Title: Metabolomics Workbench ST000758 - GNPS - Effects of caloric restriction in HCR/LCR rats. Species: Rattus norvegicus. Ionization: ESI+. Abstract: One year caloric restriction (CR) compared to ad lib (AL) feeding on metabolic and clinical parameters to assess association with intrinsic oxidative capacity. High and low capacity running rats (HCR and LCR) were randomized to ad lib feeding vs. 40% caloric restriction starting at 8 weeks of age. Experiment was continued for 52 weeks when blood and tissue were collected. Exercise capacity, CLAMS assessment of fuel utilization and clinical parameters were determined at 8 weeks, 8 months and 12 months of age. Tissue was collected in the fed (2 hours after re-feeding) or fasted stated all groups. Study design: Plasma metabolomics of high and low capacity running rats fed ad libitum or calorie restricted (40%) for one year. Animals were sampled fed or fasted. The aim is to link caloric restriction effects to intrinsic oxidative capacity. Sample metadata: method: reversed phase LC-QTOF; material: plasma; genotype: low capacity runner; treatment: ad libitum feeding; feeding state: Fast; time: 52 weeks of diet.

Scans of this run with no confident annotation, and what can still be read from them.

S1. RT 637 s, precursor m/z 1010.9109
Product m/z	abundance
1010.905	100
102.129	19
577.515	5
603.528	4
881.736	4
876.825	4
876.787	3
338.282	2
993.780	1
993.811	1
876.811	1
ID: Ion formula probably C65H120NO6+. This scan alone may not settle the call.

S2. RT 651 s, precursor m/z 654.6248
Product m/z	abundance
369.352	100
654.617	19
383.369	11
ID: Tentative formulas, best first: C43H80N3O+ (score 0.25, explains 90%).

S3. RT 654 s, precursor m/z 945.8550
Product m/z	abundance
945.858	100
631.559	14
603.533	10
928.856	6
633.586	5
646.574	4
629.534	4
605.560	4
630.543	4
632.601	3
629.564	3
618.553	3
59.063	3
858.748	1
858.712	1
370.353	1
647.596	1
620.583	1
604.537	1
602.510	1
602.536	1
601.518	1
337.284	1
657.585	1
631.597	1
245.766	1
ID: Ion formula probably C59H113N2O6+. Another ion of the same compound would help confirm this. Estimated probability 0.85.
Peak assignments: m/z 337.284 C20H37N2O2+ | m/z 602.536 C35H72NO6+ | m/z 605.560 C38H73N2O3+ | m/z 629.564 C40H73N2O3+ | m/z 630.543 C40H72NO4+ | m/z 631.559 C36H75N2O6+ | m/z 631.597 C37H79N2O5+ | m/z 632.601 C41H78NO3+ | m/z 633.586 C41H77O4+ | m/z 646.574 C41H76NO4+ | m/z 657.585 C43H77O4+ | m/z 928.856 C59H112N2O5+• | m/z 945.858 C59H113N2O6+ precursor
